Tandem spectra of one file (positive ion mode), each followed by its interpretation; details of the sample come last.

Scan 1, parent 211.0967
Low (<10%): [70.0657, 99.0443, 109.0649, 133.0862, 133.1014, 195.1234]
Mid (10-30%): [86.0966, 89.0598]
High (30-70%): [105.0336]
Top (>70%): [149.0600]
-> By mass alone: 133.1014 C10H13+, 133.0862 C6H13O3+, 109.0649 C7H9O+, 99.0443 C5H7O2+, 89.0598 C4H9O2+, 70.0657 C4H8N+. No formula scored well. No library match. RT = 590 s

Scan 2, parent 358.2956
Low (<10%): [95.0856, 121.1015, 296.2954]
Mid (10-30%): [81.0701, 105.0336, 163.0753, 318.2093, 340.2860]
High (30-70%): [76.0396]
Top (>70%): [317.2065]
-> Losses from the precursor: H2O to 340.2860. The ion is C20H40NO4+. Much of the strong signal is not assigned to this ion. RT = 320 s

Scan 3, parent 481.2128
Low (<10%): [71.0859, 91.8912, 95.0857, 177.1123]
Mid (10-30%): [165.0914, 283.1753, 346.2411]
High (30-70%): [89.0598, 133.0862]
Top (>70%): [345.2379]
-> By mass alone: 165.0914 C10H13O2+, 133.0862 C6H13O3+, 95.0857 C7H11+, 89.0598 C4H9O2+, 71.0859 C5H11+. No formula scored well. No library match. RT = 392 s

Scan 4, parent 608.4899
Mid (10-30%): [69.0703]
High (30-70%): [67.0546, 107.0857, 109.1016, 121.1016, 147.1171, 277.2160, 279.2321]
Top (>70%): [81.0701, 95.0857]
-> Tentative formulas, best first: C36H66NO6+ 0.85. If right, neutral C36H62O6, [M+NH4]+. If C36H66NO6+: fragments: 279.2321 C18H31O2+, 121.1016 C9H13+, 109.1016 C8H13+, 95.0857 C7H11+, 81.0701 C6H9+, 67.0546 C5H7+. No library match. RT = 418 s

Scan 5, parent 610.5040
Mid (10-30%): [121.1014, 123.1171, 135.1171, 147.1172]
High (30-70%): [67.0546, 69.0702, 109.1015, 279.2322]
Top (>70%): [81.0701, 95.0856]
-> Main product ions: 95.0856 C7H11+, 81.0701 C6H9+, 67.0546 C5H7+. Tentatively the lipid FA 36:4;O4 (C36H64O6, [M+NH4]+). Confidence 0.51. RT = 429 s

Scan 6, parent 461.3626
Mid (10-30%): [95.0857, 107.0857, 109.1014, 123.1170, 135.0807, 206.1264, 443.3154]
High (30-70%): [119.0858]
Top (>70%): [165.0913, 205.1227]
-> Ion C29H49O4+, likely [M+H]+ of C29H48O4; structure open. Confidence 0.82. RT = 395 s.
Chance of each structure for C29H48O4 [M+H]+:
- 21% 13'-carboxy-alpha-tocopherol, Cc1c(C)c2c(c(C)c1O)CCC(C)(CCCC(C)CCCC(C)CCCC(C)C(=O)O)O2
- 79% not listed

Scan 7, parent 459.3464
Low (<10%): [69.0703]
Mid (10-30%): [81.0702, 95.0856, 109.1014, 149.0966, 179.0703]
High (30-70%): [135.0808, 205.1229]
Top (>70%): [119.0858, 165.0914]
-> By mass alone: 165.0914 C10H13O2+, 149.0966 C10H13O+, 135.0808 C9H11O+, 119.0858 C9H11+, 109.1014 C8H13+, 95.0856 C7H11+, 81.0702 C6H9+, 69.0703 C5H9+. Tentative formulas, best first: C29H47O4+ 0.44. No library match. RT = 310 s

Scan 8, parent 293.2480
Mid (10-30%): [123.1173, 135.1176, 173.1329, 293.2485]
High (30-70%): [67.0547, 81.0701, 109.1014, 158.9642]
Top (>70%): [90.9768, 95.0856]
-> Peaks explained: 135.1176 C10H15+, 123.1173 C9H15+, 109.1014 C8H13+, 95.0856 C7H11+, 81.0701 C6H9+, 67.0547 C5H7+. The ion is C19H33O2+. Confidence 1.00. RT = 373 s

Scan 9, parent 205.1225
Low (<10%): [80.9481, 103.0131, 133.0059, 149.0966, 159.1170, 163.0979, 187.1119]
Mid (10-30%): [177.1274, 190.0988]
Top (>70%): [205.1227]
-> Losses from the precursor: H2O to 187.1119, CO to 177.1274, CH2O2 to 159.1170. By mass alone: 159.1170 C12H15+, 149.0966 C10H13O+. No formula scored well. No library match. RT = 410 s

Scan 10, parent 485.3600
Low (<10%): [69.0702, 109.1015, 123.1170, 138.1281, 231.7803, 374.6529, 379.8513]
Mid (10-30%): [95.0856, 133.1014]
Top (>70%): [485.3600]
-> Ion C29H50NaO4+, likely [M+Na]+ of C29H50O4; structure open. This ion alone may not settle the call. Confidence 0.76. RT = 423 s

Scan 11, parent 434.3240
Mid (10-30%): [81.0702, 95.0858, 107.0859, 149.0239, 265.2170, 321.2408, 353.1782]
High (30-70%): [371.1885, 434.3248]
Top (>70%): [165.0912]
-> Ion C24H45NNaO4+, likely [M+Na]+ of C24H45NO4; structure open. Likely class: Carboxylic acids and derivatives. This ion alone may not settle the call. Confidence 0.82. RT = 369 s

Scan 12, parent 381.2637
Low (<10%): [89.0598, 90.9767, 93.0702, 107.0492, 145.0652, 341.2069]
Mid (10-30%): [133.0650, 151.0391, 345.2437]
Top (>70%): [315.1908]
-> Losses from the precursor: 2 H2O to 345.2437. Ion C22H37O5+, likely [M+H]+ of C22H36O5; structure open. Much of the strong signal is not assigned to this ion. RT = 332 s

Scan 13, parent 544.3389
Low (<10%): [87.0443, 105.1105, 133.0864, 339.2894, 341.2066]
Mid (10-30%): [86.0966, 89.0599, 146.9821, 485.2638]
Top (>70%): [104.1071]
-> Tentatively the lipid LPC 18:1 (C26H52NO7P, [M+Na]+). Confidence 0.65. RT = 328 s

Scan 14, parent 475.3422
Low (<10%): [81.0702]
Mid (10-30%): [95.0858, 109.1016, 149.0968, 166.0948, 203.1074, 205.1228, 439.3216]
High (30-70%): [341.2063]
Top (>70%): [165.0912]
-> Losses from the precursor: 2 H2O to 439.3216. Ion C29H47O5+, likely [M+H]+ of C29H46O5; structure open. Likely class: Prenol lipids. Confidence 0.74. RT = 324 s

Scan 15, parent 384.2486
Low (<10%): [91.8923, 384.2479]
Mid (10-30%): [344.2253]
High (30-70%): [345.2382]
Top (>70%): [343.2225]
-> Tentative formulas, best first: C19H34N3O5+ 0.09. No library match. RT = 384 s

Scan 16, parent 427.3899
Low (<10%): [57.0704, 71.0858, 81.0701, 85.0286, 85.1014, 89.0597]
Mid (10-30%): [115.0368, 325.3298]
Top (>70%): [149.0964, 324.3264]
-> Main product ions: 324.3264 C21H42NO+, 149.0964 C10H13O+, 85.0286 C4H5O2+. [M+H]+ of C25H50N2O3; a weak lead is carboxymethyl-dimethyl-[3-(octadecanoylamino)propyl]azanium, CCCCCCCCCCCCCCCCCC(=O)NCCC[N+](C)(C)CC(=O)[O-] or something close to it. Likely class: Carboxylic acids and derivatives. Confidence 0.54. RT = 349 s.
Chance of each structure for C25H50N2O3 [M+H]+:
- 54% carboxymethyl-dimethyl-[3-(octadecanoylamino)propyl]azanium, CCCCCCCCCCCCCCCCCC(=O)NCCC[N+](C)(C)CC(=O)[O-]
- 46% not listed

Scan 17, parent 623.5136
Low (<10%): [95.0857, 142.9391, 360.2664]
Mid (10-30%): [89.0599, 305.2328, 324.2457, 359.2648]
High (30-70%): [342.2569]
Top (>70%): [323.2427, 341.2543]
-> By mass alone: 95.0857 C7H11+, 89.0599 C4H9O2+. No formula scored well. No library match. RT = 358 s

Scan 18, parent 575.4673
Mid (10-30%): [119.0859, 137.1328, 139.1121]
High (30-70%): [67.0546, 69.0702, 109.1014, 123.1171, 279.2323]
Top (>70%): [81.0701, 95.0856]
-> Fragments: 95.0856 C7H11+, 81.0701 C6H9+. Ion formula probably C36H63O5+. Likely class: Glycerolipids. Confidence 0.86. RT = 405 s

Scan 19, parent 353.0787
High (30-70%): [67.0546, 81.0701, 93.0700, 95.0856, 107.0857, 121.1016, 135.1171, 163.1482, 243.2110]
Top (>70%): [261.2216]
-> Ion formula probably C18H18KO5+. This ion alone may not settle the call. Confidence 0.73. RT = 304 s

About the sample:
Species: Homo sapiens
MS platform: Q Exactive
Study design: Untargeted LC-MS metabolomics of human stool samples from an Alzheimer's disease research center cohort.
Material: stool
Title: U19 Stanford ADRC Samples
